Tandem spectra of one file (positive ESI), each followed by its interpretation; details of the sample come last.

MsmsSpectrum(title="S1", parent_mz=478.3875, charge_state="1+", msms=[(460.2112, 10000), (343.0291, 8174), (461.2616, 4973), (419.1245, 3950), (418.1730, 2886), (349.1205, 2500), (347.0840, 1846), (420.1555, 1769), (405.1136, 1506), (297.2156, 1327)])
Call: Ion formula probably C29H52NO4+. This scan alone may not settle the call. Some main peaks are unassigned, so the spectrum may be mixed. Observed at 1771 s.

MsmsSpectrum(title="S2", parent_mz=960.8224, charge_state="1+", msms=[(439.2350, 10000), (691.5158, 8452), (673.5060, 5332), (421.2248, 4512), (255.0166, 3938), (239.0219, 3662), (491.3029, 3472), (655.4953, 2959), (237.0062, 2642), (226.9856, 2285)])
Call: No annotation. Observed at 1667 s.

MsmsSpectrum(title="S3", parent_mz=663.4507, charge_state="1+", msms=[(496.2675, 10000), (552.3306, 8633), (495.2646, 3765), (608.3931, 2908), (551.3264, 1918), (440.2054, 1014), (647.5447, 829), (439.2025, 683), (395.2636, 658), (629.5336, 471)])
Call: [M+H]+ of C42H63O4P, probably Tris(2,4-di-tert-butylphenyl)phosphate, CC(C)(C)c1ccc(OP(=O)(Oc2ccc(C(C)(C)C)cc2C(C)(C)C)Oc2ccc(C(C)(C)C)cc2C(C)(C)C)c(C(C)(C)C)c1. Some main peaks are unassigned, so the spectrum may be mixed. Observed at 1674 s.

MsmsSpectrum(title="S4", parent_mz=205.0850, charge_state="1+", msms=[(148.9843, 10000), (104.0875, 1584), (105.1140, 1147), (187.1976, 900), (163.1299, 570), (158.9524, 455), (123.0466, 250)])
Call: Ion formula C12H13O3+; adduct and structure open. This scan alone may not settle the call. Some main peaks are unassigned, so the spectrum may be mixed. Observed at 1677 s.

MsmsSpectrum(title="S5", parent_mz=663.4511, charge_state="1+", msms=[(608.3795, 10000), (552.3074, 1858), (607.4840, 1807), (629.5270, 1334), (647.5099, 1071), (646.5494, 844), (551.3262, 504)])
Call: Ion formula C42H64O4P+; adduct and structure open. This scan alone may not settle the call. Some main peaks are unassigned, so the spectrum may be mixed. Observed at 1633 s.

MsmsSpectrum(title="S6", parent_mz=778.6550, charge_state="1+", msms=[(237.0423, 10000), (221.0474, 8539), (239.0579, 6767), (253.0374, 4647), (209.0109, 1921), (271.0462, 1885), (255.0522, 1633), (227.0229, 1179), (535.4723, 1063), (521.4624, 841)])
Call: Ion formula probably C47H88NO7+. This scan alone may not settle the call. Observed at 1601 s.

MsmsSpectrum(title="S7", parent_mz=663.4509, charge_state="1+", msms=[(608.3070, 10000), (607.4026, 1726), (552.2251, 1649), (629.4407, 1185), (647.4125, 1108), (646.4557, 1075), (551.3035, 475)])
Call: Ion formula C42H64O4P+; adduct and structure open. This scan alone may not settle the call. Some main peaks are unassigned, so the spectrum may be mixed. Observed at 1575 s.

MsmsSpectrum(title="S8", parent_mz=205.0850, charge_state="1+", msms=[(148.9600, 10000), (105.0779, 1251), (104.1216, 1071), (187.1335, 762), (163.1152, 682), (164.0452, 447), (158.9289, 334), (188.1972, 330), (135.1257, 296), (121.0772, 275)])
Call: Ion formula probably C12H13O3+. This scan alone may not settle the call. Some main peaks are unassigned, so the spectrum may be mixed. Observed at 1705 s.

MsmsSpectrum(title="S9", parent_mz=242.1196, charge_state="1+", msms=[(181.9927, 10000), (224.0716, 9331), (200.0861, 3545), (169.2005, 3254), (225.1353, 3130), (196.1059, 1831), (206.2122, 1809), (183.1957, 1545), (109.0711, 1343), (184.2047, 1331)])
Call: No annotation. Observed at 1683 s.

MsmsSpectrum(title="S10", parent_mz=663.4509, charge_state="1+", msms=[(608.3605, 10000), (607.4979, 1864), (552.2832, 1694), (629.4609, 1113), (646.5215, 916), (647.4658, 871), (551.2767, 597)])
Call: Ion formula C42H64O4P+; adduct and structure open. This scan alone may not settle the call. Some main peaks are unassigned, so the spectrum may be mixed. Observed at 1610 s.

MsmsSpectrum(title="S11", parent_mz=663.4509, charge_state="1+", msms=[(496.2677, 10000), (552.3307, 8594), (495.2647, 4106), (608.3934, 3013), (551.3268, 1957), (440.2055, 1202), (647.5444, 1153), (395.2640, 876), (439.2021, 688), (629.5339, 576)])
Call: [M+H]+ of C42H63O4P, probably Tris(2,4-di-tert-butylphenyl)phosphate, CC(C)(C)c1ccc(OP(=O)(Oc2ccc(C(C)(C)C)cc2C(C)(C)C)Oc2ccc(C(C)(C)C)cc2C(C)(C)C)c(C(C)(C)C)c1. Some main peaks are unassigned, so the spectrum may be mixed. Observed at 1609 s.

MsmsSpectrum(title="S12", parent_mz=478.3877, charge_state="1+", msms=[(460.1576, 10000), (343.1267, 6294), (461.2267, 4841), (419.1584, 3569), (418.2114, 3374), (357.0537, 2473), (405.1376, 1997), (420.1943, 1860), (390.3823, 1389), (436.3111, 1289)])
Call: Ion formula probably C29H52NO4+. This scan alone may not settle the call. Some main peaks are unassigned, so the spectrum may be mixed. Observed at 1759 s.

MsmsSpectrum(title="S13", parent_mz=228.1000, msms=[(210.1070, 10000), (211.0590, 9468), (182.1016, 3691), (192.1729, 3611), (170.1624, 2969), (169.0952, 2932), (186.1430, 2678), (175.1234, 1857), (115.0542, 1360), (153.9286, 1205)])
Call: Small ions: 115.0542 C9H7+. Observed at 1659 s.

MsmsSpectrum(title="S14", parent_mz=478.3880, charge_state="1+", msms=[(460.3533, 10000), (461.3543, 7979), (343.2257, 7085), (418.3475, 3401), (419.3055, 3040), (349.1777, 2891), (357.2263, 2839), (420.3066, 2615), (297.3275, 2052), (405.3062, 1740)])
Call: Ion formula probably C29H52NO4+. This scan alone may not settle the call. Some main peaks are unassigned, so the spectrum may be mixed. Observed at 1727 s.

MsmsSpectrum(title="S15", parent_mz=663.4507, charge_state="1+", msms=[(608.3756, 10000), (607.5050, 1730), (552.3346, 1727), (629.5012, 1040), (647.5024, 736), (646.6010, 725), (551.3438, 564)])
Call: Ion formula C42H64O4P+; adduct and structure open. This scan alone may not settle the call. Some main peaks are unassigned, so the spectrum may be mixed. Observed at 1675 s.

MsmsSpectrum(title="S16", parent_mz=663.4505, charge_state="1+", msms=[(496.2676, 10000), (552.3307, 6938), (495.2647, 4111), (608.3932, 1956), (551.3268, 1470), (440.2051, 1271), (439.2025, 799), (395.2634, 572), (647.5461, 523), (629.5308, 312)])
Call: [M+H]+ of C42H63O4P, probably Tris(2,4-di-tert-butylphenyl)phosphate, CC(C)(C)c1ccc(OP(=O)(Oc2ccc(C(C)(C)C)cc2C(C)(C)C)Oc2ccc(C(C)(C)C)cc2C(C)(C)C)c(C(C)(C)C)c1. Some main peaks are unassigned, so the spectrum may be mixed. Observed at 1687 s.

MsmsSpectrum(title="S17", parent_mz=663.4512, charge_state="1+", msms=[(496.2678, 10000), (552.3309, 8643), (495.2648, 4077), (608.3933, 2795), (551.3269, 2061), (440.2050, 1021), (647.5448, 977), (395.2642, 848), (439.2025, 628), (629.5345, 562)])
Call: [M+H]+ of C42H63O4P, probably Tris(2,4-di-tert-butylphenyl)phosphate, CC(C)(C)c1ccc(OP(=O)(Oc2ccc(C(C)(C)C)cc2C(C)(C)C)Oc2ccc(C(C)(C)C)cc2C(C)(C)C)c(C(C)(C)C)c1. Observed at 1621 s.

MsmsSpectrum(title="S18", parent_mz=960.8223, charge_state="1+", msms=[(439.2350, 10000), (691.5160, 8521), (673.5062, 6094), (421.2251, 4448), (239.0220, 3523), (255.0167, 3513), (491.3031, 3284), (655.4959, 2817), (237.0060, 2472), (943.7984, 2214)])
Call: Losses from the precursor: NH3 to 943.7984. Observed at 1656 s.

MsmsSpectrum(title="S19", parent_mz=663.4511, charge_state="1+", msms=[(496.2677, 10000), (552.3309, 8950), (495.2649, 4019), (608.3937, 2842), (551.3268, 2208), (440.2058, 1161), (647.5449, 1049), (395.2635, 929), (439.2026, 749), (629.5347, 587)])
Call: [M+H]+ of C42H63O4P, probably Tris(2,4-di-tert-butylphenyl)phosphate, CC(C)(C)c1ccc(OP(=O)(Oc2ccc(C(C)(C)C)cc2C(C)(C)C)Oc2ccc(C(C)(C)C)cc2C(C)(C)C)c(C(C)(C)C)c1. Observed at 1632 s.

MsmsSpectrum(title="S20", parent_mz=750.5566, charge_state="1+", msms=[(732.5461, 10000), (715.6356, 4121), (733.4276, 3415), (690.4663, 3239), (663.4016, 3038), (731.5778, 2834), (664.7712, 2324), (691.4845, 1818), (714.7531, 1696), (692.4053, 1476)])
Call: Losses from the precursor: H2O to 732.5461, C3H9N to 691.4845. Observed at 1631 s.

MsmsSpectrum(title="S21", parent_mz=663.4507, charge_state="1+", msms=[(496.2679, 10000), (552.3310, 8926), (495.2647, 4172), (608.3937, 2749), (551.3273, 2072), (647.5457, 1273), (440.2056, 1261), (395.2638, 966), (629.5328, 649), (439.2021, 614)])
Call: [M+H]+ of C42H63O4P, probably Tris(2,4-di-tert-butylphenyl)phosphate, CC(C)(C)c1ccc(OP(=O)(Oc2ccc(C(C)(C)C)cc2C(C)(C)C)Oc2ccc(C(C)(C)C)cc2C(C)(C)C)c(C(C)(C)C)c1. Observed at 1593 s.

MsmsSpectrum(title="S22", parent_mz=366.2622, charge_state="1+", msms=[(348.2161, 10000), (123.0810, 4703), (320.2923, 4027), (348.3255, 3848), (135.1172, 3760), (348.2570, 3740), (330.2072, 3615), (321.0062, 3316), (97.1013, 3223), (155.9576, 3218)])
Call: Small ions: 135.1172 C10H15+, 97.1013 C7H13+. Observed at 1771 s.

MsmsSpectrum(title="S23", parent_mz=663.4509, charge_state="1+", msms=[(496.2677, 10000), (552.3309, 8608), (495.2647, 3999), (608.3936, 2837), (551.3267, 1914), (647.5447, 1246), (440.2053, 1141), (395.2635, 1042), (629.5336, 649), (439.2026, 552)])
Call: [M+H]+ of C42H63O4P; best candidate, uncertain: Tris(2,4-di-tert-butylphenyl)phosphate, CC(C)(C)c1ccc(OP(=O)(Oc2ccc(C(C)(C)C)cc2C(C)(C)C)Oc2ccc(C(C)(C)C)cc2C(C)(C)C)c(C(C)(C)C)c1. Observed at 1574 s.

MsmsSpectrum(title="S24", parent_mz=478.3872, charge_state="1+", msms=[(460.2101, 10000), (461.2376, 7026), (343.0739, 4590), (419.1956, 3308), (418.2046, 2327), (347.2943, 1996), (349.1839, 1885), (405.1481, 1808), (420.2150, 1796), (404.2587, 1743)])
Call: Ion formula probably C29H52NO4+. This scan alone may not settle the call. Some main peaks are unassigned, so the spectrum may be mixed. Observed at 1714 s.

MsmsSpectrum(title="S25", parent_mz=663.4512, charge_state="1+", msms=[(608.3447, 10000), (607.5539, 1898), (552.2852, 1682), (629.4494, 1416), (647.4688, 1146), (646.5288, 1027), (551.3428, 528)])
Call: Ion formula C42H64O4P+; adduct and structure open. This scan alone may not settle the call. Some main peaks are unassigned, so the spectrum may be mixed. Observed at 1622 s.

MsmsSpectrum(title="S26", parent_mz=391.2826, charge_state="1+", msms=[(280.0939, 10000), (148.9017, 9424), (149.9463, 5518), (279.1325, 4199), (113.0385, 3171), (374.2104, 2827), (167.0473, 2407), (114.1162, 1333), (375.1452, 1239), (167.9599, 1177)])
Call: Ion formula probably C24H39O4+. This scan alone may not settle the call. Some main peaks are unassigned, so the spectrum may be mixed. Observed at 1578 s.

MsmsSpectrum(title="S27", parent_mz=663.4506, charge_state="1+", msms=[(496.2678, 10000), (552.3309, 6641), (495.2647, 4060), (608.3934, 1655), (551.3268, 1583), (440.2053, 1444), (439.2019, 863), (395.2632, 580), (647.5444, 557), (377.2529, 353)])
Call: [M+H]+ of C42H63O4P, probably Tris(2,4-di-tert-butylphenyl)phosphate, CC(C)(C)c1ccc(OP(=O)(Oc2ccc(C(C)(C)C)cc2C(C)(C)C)Oc2ccc(C(C)(C)C)cc2C(C)(C)C)c(C(C)(C)C)c1. Observed at 1647 s.

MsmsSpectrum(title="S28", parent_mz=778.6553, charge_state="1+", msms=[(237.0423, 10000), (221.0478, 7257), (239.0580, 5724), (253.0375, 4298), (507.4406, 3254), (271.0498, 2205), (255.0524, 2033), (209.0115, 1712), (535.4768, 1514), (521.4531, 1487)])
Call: Ion formula probably C47H88NO7+. This scan alone may not settle the call. Observed at 1584 s.

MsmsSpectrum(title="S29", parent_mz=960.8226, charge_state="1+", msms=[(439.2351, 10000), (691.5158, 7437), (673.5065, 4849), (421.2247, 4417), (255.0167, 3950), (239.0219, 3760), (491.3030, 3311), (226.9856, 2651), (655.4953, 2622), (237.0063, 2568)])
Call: Unknown. Observed at 1701 s.

MsmsSpectrum(title="S30", parent_mz=279.1580, charge_state="1+", msms=[(149.0231, 10000, "C8H5O3+"), (279.1551, 288)])
Call: Ion C16H23O4+, likely [M+H]+ of C16H22O4; structure open. Observed at 1732 s.
Chance of each structure for C16H22O4 [M+H]+: Diisobutyl phthalate, CC(C)COC(=O)c1ccccc1C(=O)OCC(C)C 30%; Dibutyl phthalate, CCCCOC(=O)c1ccccc1C(=O)OCCCC 4%; Octyl hydrogen phthalate, CCCCCCCCOC(=O)c1ccccc1C(=O)O 4%; not listed 62%

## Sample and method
Acquired on: LTQ Velos ETD
This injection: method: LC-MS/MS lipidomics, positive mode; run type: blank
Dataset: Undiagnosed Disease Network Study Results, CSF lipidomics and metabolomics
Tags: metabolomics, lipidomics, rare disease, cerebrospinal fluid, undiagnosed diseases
